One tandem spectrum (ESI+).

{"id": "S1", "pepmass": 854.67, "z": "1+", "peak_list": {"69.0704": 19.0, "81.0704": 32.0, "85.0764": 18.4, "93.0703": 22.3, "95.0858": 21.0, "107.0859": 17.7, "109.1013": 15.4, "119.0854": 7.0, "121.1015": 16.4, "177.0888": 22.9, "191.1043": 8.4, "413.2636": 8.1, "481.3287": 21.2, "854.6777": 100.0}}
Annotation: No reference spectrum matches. No formula scored well. By mass alone: 119.0854 C9H11+, 109.1013 C8H13+, 107.0859 C8H11+, 95.0858 C7H11+, 93.0703 C7H9+, 85.0764 C4H9N2+, 81.0704 C6H9+, 69.0704 C5H9+. Observed at 618 s.

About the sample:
Sample origin: Euphorbiaceae
MS platform: Q-Exactive Plus
Study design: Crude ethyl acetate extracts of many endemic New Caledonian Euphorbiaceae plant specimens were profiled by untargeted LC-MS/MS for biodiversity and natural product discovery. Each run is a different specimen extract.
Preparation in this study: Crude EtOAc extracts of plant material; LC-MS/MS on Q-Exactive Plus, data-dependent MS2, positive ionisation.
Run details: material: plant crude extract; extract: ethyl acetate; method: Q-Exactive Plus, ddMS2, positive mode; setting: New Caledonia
Study: New Caledonian Euphorbiaceae part2
